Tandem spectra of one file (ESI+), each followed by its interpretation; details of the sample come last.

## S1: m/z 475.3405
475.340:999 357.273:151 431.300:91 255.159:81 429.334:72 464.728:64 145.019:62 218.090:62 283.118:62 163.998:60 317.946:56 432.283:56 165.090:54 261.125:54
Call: Ion formula probably C29H47O5+. This scan alone may not settle the call. RT 4.6 min.

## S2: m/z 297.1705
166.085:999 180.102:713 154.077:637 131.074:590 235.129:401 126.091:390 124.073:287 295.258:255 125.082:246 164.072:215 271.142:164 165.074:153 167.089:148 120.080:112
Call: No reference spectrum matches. Formula candidates: C17H21N4O+ 0.09. RT 4.7 min.

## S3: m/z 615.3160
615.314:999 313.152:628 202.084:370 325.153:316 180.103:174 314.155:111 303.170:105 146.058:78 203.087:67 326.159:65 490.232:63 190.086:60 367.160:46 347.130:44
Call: [M+Na]+ of C33H44N4O6; best candidate, uncertain: Urobilinogen, CCC1=C(C)C(Cc2[nH]c(Cc3[nH]c(CC4NC(=O)C(C)=C4CC)c(C)c3CCC(=O)O)c(CCC(=O)O)c2C)NC1=O. Class: Tetrapyrroles and derivatives. Estimated probability 0.53. RT 4.7 min.
Ranked candidates for C33H44N4O6 [M+Na]+: Urobilinogen, CCC1=C(C)C(Cc2[nH]c(Cc3[nH]c(CC4NC(=O)C(C)=C4CC)c(C)c3CCC(=O)O)c(CCC(=O)O)c2C)NC1=O: 53% | CCC1=C(C)C(Cc2[nH]c(Cc3[nH]c(CC4NC(=O)C(CC)=C4C)c(C)c3CCC(=O)O)c(CCC(=O)O)c2C)NC1=O: 16% | something else: 31%
Fragment ions: 146.058 = C7H9NNaO+ | 180.103 = C10H14NO2+ | 190.086 = C11H12NO2+

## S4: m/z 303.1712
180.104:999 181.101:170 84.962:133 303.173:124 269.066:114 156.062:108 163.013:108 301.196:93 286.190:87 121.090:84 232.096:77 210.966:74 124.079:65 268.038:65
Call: Ion formula probably C17H23N2O3+. Much of the strong signal is not assigned to this ion. RT 4.7 min.

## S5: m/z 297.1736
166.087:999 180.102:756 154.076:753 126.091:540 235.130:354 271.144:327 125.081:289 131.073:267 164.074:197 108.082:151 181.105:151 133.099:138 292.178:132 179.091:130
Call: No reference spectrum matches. No formula scored well. Small ions: 108.082 C7H10N+. RT 4.7 min.

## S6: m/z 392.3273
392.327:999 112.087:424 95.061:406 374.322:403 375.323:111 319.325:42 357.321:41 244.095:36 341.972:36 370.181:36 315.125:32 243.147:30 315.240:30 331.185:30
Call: Likely formula C23H41N3O2 ([M+H]+, ion C23H42N3O2+). This scan alone may not settle the call. Estimated probability 0.72. RT 4.7 min.
Fragment ions: 95.061 = C5H7N2+ | 112.087 = C5H10N3+ | 392.327 = precursor

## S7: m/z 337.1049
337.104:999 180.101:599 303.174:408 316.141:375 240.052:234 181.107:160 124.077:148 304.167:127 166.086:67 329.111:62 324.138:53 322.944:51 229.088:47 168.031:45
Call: Ion formula C18H18NaO5+; adduct and structure open. Another ion of the same compound would help confirm this. RT 4.7 min.

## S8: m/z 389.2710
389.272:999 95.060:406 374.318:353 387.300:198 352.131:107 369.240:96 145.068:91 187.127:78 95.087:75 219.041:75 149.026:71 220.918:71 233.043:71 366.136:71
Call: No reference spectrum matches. No formula scored well. Small ions: 95.087 C7H11+, 95.060 C5H7N2+. RT 4.7 min.

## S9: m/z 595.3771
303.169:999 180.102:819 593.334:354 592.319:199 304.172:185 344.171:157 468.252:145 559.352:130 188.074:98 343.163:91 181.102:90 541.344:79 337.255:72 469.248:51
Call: [M+H]+ of C35H50N2O6; best candidate, uncertain: Trp-CA, CC(CCC(=O)NC(Cc1c[nH]c2ccccc12)C(=O)O)C1CCC2C3C(O)CC4CC(O)CCC4(C)C3CC(O)C12C. Class: Steroids and steroid derivatives. This scan alone may not settle the call. Estimated probability 0.60. RT 4.8 min.
Ranked candidates for C35H50N2O6 [M+H]+: Trp-CA, CC(CCC(=O)NC(Cc1c[nH]c2ccccc12)C(=O)O)C1CCC2C3C(O)CC4CC(O)CCC4(C)C3CC(O)C12C: 60% | CC(CCC(=O)n1cc(CC(N)C(=O)O)c2ccccc21)C1CCC2C3C(O)CC4CC(O)CCC4(C)C3CC(O)C12C: 3% | something else: 37%
Fragment ions: 180.102 = C10H14NO2+ | 181.102 = C14H13+ | 303.169 = C17H23N2O3+ | 337.255 = C24H33O+ | 344.171 = C19H24N2O4+• | 468.252 = C28H36O6+• | 541.344 = C35H45N2O3+ (loss of 3 H2O) | 559.352 = C35H47N2O4+ (loss of 2 H2O)

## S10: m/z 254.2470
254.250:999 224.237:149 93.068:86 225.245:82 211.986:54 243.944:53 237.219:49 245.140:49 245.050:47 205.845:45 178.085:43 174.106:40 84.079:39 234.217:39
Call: Ion formula probably C16H32NO+. RT 4.9 min.

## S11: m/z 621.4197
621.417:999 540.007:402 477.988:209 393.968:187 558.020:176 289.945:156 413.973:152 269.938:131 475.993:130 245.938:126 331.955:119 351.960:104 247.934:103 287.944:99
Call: Ion formula C30H62NaO11+; adduct and structure open. Another ion of the same compound would help confirm this. Much of the strong signal is not assigned to this ion. RT 4.9 min.

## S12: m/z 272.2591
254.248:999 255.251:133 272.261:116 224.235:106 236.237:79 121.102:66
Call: Ion formula C16H34NO2+; adduct and structure open. This scan alone may not settle the call. Estimated probability 0.95. RT 4.9 min.
Fragment ions: 121.102 = C9H13+ | 236.237 = C16H30N+ (loss of 2 H2O) | 254.248 = C16H32NO+ (loss of H2O) | 272.261 = precursor

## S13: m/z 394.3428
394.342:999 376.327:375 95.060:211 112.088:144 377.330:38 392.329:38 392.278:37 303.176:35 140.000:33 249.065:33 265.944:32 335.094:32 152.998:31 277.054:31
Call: Likely formula C23H43N3O2 ([M+H]+, ion C23H44N3O2+). RT 5.0 min.

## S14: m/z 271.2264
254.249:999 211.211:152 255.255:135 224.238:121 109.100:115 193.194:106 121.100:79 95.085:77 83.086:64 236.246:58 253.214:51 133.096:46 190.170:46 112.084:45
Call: Ion formula probably C16H31O3+. Much of the strong signal is not assigned to this ion. RT 5.0 min.

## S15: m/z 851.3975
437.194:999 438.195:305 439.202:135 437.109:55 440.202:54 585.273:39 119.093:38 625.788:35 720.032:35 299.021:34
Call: Ion formula probably C48H60NaO12+. This scan alone may not settle the call. Estimated probability 0.88. RT 5.0 min.
Fragment ions: 437.109 = C20H21O11+

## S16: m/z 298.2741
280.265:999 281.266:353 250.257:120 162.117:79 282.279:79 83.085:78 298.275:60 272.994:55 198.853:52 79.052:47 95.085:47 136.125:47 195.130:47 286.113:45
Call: Likely formula C18H35NO2 ([M+H]+, ion C18H36NO2+). Estimated probability 0.82. RT 5.1 min.
Fragment ions: 83.085 = C6H11+ | 95.085 = C7H11+ | 280.265 = C18H34NO+ (loss of H2O) | 298.275 = precursor

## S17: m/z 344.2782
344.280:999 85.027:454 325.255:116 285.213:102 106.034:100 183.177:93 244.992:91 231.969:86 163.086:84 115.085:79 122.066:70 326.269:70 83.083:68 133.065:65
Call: Ion formula C19H38NO4+; adduct and structure open. This scan alone may not settle the call. RT 5.1 min.

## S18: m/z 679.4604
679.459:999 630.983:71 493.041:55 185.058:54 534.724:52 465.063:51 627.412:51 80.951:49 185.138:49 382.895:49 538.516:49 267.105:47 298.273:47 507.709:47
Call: Ion formula probably C33H68NaO12+. Another ion of the same compound would help confirm this. RT 5.1 min.

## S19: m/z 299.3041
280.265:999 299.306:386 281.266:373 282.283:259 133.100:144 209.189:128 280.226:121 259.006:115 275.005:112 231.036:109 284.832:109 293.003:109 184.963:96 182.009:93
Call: Ion formula probably C18H39N2O+. This scan alone may not settle the call. Much of the strong signal is not assigned to this ion. RT 5.1 min.

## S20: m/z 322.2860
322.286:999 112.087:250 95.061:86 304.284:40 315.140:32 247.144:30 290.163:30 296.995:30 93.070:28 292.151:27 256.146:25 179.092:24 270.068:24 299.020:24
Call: Likely formula C19H35N3O ([M+H]+, ion C19H36N3O+). Estimated probability 0.78. RT 5.2 min.
Fragment ions: 93.070 = C7H9+ | 95.061 = C5H7N2+ | 112.087 = C5H10N3+ | 322.286 = precursor

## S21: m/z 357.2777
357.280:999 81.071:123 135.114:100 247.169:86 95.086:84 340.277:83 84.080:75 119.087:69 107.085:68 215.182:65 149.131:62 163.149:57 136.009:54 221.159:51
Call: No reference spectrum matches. No formula scored well. Small ions: 163.149 C12H19+, 107.085 C8H11+, 95.086 C7H11+, 84.080 C5H10N+, 81.071 C6H9+. RT 5.2 min.

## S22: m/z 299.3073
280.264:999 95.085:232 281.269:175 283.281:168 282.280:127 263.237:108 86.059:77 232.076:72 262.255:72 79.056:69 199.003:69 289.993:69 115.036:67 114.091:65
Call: Likely formula C18H38N2O ([M+H]+, ion C18H39N2O+). Much of the strong signal is not assigned to this ion. RT 5.2 min.

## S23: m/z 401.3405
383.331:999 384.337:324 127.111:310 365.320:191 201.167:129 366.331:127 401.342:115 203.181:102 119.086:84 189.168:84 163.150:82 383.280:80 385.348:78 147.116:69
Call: Likely formula C27H44O2 ([M+H]+, ion C27H45O2+). Estimated probability 0.82. RT 5.3 min.
Ranked candidates: alfacalcidol, C=C1C(=CC=C2CCCC3(C)C2CCC3C(C)CCCC(C)C)CC(O)CC1O as [M+H]+: 34% | 3beta-hydroxy-5-cholesten-26-al, CC(C=O)CCCC(C)C1CCC2C3CC=C4CC(O)CCC4(C)C3CCC12C as [M+H]+: 9% | 7alpha,25-dihydroxycholesterol, CC(CCCC(C)(C)O)C1CCC2C3C(O)C=C4CC(O)CCC4(C)C3CCC12C as [M+H-H2O]+: 8% | 25-epoxycholesterol, CC(CCC1OC1(C)C)C1CCC2C3CC=C4CC(O)CCC4(C)C3CCC12C as [M+H]+: 8% | something else: 41%
Fragment ions: 119.086 = C9H11+ | 127.111 = C8H15O+ | 147.116 = C11H15+ | 203.181 = C15H23+ | 365.320 = C27H41+ (loss of 2 H2O) | 366.331 = C27H42+• | 383.331 = C27H43O+ (loss of H2O) | 401.342 = precursor

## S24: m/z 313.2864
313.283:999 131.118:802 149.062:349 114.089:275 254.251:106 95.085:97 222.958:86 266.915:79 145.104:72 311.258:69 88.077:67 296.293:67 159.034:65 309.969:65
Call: Likely formula C18H36N2O2 ([M+H]+, ion C18H37N2O2+). Estimated probability 0.76. RT 5.3 min.
Ranked candidates for C18H36N2O2 [M+H]+: CCCCCCCCCCCC(=O)NCCCCNC(C)=O (in silico): 9% | N-(6-amino-6-oxohexyl)dodecanamide, CCCCCCCCCCCC(=O)NCCCCCC(N)=O: 5% | N-(6-amino-1-oxohexan-2-yl)-2-methylundecanamide, CCCCCCCCCC(C)C(=O)NC(C=O)CCCCN: 4% | N-[(2S)-1-amino-4-methyl-1-oxopentan-2-yl]dodecanamide, CCCCCCCCCCCC(=O)NC(CC(C)C)C(N)=O: 4% | something else: 78%
Fragment ions: 88.077 = C4H10NO+ | 95.085 = C7H11+ | 131.118 = C6H15N2O+ | 313.283 = precursor

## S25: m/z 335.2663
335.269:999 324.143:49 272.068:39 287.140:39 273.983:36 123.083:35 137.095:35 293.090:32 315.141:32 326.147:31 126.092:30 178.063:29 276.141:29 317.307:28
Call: Ion formula C18H36N2NaO2+; adduct and structure open. Another ion of the same compound would help confirm this. RT 5.3 min.

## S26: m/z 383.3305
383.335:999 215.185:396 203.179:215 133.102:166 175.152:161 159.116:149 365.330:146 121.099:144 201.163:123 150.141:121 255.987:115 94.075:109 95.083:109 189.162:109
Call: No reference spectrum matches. No formula scored well. Small ions: 133.102 C10H13+. RT 5.3 min.

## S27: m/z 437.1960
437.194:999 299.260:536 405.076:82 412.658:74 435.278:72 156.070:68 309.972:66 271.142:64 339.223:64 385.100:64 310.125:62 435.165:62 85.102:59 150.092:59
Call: Ion formula probably C24H30NaO6+. This scan alone may not settle the call. RT 5.4 min.

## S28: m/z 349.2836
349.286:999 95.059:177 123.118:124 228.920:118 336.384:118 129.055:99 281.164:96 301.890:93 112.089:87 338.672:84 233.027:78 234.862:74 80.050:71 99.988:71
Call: Ion formula probably C19H38N2NaO2+. Another ion of the same compound would help confirm this. RT 5.5 min.

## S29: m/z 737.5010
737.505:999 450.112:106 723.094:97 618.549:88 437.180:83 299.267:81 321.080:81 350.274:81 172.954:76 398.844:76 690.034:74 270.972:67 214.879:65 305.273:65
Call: Ion formula C36H74NaO13+; adduct and structure open. Another ion of the same compound would help confirm this. RT 5.5 min.

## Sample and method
Organism or sample type: Homo sapiens
MS platform: impact
Study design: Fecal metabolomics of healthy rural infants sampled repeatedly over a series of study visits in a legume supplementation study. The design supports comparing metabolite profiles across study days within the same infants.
This injection: method: C18 reverse phase, ESI positive, Maxis Impact HD; material: feces; time: day 2; clinical group: healthy; extract: ethanol-water (9:1)
Project: Malawi Legume Study
